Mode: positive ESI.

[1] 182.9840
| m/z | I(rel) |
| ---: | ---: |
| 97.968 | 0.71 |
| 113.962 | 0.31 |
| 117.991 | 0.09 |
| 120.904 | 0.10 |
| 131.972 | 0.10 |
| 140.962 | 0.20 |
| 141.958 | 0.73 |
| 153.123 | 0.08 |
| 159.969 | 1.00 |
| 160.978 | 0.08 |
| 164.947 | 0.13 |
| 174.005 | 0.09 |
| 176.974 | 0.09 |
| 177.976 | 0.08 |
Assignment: Reads as inorganic or metal-containing ion. Retention time: 111 s.

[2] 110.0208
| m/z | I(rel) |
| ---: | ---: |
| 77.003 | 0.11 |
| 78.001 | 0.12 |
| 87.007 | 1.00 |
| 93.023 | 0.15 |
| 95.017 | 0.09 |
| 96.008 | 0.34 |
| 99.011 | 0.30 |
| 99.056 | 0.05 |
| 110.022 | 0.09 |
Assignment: Probably not a sample metabolite as such: magnesium adduct ion, MgC2H4N3O+. A better scan would help confirm this. Retention time: 111 s.

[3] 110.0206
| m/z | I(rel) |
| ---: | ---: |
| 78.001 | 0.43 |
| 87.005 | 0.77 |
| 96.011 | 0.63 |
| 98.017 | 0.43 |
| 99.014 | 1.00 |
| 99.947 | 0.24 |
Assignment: Probably not a sample metabolite as such: magnesium adduct ion, MgC2H4N3O+. A better scan would help confirm this. Retention time: 112 s.

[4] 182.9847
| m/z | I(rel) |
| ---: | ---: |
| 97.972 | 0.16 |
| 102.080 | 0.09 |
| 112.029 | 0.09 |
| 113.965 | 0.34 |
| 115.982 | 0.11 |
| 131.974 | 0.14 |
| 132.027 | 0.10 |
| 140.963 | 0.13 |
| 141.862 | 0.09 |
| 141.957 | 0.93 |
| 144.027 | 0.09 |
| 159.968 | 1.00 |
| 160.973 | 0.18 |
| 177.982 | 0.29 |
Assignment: Reads as inorganic or metal-containing ion. Retention time: 113 s.

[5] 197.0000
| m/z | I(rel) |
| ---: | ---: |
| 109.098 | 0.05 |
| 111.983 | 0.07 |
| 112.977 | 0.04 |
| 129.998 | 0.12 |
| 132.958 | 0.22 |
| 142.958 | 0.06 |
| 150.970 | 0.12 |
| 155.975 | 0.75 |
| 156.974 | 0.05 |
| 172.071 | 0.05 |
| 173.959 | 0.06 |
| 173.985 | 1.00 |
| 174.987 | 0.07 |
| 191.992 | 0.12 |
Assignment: Reads as inorganic or metal-containing ion. Retention time: 113 s.

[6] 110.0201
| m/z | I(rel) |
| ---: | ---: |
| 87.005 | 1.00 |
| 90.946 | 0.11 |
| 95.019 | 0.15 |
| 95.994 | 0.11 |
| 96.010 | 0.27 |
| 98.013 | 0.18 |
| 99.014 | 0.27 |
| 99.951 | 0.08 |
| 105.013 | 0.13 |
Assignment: Probably not a sample metabolite as such: magnesium adduct ion, MgC2H7O2Na+. Retention time: 114 s.

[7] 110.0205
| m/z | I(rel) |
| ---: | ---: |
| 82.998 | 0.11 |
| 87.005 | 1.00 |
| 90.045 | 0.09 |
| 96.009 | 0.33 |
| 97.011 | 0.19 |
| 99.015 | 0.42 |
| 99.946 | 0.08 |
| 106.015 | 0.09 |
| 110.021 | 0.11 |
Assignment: Probably not a sample metabolite as such: magnesium adduct ion, MgC2H4N3O+. A better scan would help confirm this. Retention time: 115 s.

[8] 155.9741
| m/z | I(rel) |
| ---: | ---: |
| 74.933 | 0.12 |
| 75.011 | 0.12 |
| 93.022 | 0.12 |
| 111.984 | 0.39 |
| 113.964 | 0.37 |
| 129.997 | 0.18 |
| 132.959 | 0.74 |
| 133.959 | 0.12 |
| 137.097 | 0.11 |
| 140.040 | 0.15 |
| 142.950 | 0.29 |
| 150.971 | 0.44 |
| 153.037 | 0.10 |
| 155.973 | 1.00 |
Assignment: Reads as inorganic or metal-containing ion. Retention time: 115 s.

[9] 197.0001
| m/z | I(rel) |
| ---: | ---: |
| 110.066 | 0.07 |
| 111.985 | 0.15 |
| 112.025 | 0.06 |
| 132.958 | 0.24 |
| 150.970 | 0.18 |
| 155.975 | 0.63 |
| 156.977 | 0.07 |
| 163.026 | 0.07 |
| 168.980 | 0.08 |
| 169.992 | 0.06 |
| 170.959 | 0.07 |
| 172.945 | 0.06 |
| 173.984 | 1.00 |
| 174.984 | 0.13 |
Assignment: Reads as inorganic or metal-containing ion. Retention time: 115 s.

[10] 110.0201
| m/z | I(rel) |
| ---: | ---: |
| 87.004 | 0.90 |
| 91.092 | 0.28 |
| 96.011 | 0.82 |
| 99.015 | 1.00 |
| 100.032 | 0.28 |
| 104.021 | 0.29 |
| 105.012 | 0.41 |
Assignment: Probably not a sample metabolite as such: magnesium adduct ion, MgC2H7O2Na+. A better scan would help confirm this. Retention time: 116 s.

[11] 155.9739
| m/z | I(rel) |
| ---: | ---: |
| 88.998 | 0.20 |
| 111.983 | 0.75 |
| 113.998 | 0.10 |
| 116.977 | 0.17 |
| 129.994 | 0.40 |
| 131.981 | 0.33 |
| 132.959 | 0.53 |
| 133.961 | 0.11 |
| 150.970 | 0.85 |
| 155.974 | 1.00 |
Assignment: Reads as inorganic or metal-containing ion. Retention time: 117 s.

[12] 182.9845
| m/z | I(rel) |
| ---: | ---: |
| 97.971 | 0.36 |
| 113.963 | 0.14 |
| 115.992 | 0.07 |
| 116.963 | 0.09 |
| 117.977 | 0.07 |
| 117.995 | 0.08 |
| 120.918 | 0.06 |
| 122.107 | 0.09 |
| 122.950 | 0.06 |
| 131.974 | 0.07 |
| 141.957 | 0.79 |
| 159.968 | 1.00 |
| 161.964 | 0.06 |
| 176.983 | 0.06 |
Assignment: Reads as inorganic or metal-containing ion. Retention time: 117 s.

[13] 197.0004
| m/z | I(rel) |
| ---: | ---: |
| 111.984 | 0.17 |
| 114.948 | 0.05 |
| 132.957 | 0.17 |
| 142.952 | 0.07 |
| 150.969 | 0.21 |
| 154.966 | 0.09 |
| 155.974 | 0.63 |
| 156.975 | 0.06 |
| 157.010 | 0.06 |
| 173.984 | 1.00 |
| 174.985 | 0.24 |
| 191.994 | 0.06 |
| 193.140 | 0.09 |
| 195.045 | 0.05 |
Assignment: Reads as inorganic or metal-containing ion. Retention time: 117 s.

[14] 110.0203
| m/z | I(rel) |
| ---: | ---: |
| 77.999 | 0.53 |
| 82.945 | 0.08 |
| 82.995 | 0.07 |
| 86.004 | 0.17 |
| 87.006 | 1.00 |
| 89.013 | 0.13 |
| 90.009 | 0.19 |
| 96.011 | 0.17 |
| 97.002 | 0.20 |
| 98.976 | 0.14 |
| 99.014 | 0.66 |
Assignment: Probably not a sample metabolite as such: magnesium adduct ion, MgC2H7O2Na+. A better scan would help confirm this. Retention time: 117 s.

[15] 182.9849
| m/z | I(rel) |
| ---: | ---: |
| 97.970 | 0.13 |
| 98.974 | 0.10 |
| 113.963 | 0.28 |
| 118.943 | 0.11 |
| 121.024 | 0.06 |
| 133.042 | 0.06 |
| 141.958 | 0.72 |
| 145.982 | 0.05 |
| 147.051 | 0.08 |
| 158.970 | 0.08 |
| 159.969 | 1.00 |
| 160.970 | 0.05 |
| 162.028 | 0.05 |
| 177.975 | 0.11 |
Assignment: Reads as inorganic or metal-containing ion. Retention time: 118 s.

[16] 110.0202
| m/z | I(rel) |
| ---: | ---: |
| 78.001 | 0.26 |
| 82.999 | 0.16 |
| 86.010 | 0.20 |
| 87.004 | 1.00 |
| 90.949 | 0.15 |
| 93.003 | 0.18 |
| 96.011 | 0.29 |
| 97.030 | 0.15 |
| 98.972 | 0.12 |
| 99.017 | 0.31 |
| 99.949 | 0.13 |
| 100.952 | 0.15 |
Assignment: Probably not a sample metabolite as such: magnesium adduct ion, MgC2H7O2Na+. A better scan would help confirm this. Retention time: 118 s.

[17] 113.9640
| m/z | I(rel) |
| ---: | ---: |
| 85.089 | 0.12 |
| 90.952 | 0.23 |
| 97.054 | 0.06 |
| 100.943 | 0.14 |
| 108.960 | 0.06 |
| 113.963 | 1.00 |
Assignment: Probably not a sample metabolite as such: iron adduct ion, FeC2H4NO+. A better scan would help confirm this. Retention time: 119 s.

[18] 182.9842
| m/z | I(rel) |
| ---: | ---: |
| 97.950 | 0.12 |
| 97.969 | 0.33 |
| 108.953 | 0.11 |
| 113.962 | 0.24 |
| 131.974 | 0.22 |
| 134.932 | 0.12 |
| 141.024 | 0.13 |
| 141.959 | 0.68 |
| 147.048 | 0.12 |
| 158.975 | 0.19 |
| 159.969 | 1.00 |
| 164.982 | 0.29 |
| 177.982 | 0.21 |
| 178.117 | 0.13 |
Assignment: Reads as inorganic or metal-containing ion. Retention time: 119 s.

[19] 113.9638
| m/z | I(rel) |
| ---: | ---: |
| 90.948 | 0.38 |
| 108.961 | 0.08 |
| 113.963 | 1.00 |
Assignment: Probably not a sample metabolite as such: iron adduct ion, FeC2H4NO+. A better scan would help confirm this. Retention time: 120 s.

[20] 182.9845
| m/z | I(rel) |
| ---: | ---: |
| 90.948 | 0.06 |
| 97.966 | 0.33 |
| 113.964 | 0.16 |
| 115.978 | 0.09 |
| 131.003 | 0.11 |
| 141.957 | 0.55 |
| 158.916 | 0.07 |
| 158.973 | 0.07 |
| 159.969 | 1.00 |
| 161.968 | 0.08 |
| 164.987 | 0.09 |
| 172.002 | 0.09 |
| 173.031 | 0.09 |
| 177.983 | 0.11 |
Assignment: Reads as inorganic or metal-containing ion. Retention time: 120 s.

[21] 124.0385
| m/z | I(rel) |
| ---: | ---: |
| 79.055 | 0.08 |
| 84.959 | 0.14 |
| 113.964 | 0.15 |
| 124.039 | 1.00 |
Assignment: Best ion formula, uncertain: C6H6NO2+. A better scan would help confirm this. Retention time: 122 s.

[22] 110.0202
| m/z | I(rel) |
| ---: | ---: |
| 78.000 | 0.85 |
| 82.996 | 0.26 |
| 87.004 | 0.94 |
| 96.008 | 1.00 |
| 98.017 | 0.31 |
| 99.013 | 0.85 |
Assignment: Probably not a sample metabolite as such: magnesium adduct ion, MgC2H7O2Na+. A better scan would help confirm this. Retention time: 122 s.

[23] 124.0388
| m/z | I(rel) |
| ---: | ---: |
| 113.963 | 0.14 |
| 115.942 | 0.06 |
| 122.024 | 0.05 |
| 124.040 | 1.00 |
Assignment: Best ion formula, uncertain: C6H6NO2+. A better scan would help confirm this. Retention time: 123 s.

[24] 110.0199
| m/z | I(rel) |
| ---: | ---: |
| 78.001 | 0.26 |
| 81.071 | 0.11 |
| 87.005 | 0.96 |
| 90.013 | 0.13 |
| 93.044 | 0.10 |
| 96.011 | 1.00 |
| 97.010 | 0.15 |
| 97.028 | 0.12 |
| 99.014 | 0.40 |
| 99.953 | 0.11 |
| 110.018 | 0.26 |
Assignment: Probably not a sample metabolite as such: magnesium adduct ion, MgC2H7O2Na+. Retention time: 123 s.

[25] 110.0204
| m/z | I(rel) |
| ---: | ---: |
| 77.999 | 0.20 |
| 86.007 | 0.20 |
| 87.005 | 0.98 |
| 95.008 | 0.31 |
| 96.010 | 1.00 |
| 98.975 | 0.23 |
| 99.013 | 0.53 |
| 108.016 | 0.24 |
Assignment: Probably not a sample metabolite as such: magnesium adduct ion, MgC2H7O2Na+. A better scan would help confirm this. Retention time: 124 s.

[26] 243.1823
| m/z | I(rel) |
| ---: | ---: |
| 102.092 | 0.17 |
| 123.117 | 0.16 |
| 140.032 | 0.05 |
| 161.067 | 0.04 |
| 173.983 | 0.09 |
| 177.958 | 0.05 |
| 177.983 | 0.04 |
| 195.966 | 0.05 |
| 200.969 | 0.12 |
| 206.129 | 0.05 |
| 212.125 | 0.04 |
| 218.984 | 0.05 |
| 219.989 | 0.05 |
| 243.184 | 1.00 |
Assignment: No confident match or formula. Retention time: 125 s.

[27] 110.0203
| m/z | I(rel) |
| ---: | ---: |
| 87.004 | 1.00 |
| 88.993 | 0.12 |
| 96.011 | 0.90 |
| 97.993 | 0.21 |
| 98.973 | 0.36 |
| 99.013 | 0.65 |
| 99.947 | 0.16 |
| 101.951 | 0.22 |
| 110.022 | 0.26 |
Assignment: Probably not a sample metabolite as such: magnesium adduct ion, MgC2H7O2Na+. A better scan would help confirm this. Retention time: 125 s.

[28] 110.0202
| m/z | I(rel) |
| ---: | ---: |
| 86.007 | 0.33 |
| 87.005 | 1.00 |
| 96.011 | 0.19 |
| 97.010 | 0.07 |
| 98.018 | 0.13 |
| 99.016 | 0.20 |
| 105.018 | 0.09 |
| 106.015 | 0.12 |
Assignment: Probably not a sample metabolite as such: magnesium adduct ion, MgC2H7O2Na+. A better scan would help confirm this. Retention time: 129 s.

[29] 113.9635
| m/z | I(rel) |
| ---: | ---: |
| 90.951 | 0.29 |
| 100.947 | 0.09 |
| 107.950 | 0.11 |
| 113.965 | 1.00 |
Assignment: Probably not a sample metabolite as such: iron adduct ion, FeC2H4NO+. A better scan would help confirm this. Retention time: 131 s.

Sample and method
Acquired on: maXis
This injection: method: reverse phase C18, ESI positive, maXis Impact HD; run type: blank
Study: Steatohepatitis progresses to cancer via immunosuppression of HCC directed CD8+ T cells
